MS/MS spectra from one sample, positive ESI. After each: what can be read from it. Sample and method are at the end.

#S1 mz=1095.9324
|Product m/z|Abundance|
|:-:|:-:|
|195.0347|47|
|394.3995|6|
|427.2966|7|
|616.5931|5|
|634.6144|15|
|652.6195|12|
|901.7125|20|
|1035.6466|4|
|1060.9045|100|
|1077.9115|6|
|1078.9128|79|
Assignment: Mass differences fit NH3 to 1078.9128, H2O + NH3 to 1060.9045. No confident formula. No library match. RT = 9.9 min

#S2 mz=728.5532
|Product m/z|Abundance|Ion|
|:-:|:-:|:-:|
|337.2784|5||
|339.2884|100|C21H39O3+|
|390.2753|37|C20H41NO4P+|
|390.3020|4||
|587.5125|5||
|728.5546|100|precursor|
Assignment: C41H79NO7P+; most likely C41H78NO7P as [M+H]+. No structure assigned. This scan alone may not settle the call. Confidence 0.79. RT = 10.6 min

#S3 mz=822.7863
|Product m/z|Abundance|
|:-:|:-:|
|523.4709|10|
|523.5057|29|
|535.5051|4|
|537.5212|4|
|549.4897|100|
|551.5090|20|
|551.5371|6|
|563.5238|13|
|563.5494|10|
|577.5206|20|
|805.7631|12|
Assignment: Ion formula C52H104NO5+; adduct and structure open. RT = 10.8 min

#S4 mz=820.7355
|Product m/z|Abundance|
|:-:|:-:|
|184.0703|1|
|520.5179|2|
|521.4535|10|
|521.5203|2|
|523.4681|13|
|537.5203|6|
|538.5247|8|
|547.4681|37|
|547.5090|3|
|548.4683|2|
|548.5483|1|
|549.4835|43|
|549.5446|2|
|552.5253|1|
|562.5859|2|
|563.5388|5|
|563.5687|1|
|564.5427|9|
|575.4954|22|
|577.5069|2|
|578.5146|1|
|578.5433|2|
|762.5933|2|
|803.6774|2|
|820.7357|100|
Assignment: Ion formula C51H98NO6+; adduct and structure open. RT = 11.0 min

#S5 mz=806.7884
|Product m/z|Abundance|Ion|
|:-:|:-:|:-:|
|491.4731|2||
|507.5081|13||
|533.5273|70|C36H69O2+|
|535.5403|64||
|547.5330|3||
|549.5602|3|C37H73O2+|
|561.5603|10|C38H73O2+|
|563.5649|2||
|806.7913|100|precursor|
Assignment: Tentative composition C52H104NO4+. Confidence 0.62. RT = 11.2 min

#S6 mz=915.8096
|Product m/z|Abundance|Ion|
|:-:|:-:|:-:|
|59.0629|4||
|296.3267|1||
|297.3357|1||
|566.5432|1||
|574.4864|1|C36H64NO4+|
|575.5016|3||
|576.5046|6|C36H66NO4+|
|578.5114|1||
|594.5878|1|C38H76NO3+|
|601.5131|12|C34H69N2O6+|
|602.5208|21|C38H68NO4+|
|603.5210|1||
|604.5412|2||
|616.5413|2||
|618.5538|2||
|620.6053|1||
|621.5833|1|C40H77O4+|
|629.5452|2|C36H73N2O6+|
|630.5477|3|C40H72NO4+|
|631.5672|1||
|632.5643|3|C40H74NO4+|
|657.5748|1||
|658.5952|1|C39H80NO6+|
|855.7243|1||
|898.8127|2||
|915.8202|100|precursor|
Assignment: Tentative composition C57H107N2O6+. This ion alone may not settle the call. Confidence 0.83. RT = 11.2 min

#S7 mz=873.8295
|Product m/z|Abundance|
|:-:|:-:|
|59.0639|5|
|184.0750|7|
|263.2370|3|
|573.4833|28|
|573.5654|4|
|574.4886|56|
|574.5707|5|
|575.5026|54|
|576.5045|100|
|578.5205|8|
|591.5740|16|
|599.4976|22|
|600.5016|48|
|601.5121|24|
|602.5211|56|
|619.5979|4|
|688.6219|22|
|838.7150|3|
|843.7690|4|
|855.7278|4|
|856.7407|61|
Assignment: Tentative composition C57H109O5+. This ion alone may not settle the call. RT = 11.3 min

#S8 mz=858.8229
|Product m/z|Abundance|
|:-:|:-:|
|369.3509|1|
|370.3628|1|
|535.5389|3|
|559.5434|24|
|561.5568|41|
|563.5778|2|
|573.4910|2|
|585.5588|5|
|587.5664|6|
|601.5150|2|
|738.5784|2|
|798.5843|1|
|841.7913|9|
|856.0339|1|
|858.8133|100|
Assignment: No confident formula. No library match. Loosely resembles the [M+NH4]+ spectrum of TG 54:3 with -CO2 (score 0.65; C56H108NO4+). RT = 11.3 min

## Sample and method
Organism or sample type: Mus musculus
This injection: genotype: db/m control; material: Sciatic Nerve; method: positive ion mode; health: control
Study: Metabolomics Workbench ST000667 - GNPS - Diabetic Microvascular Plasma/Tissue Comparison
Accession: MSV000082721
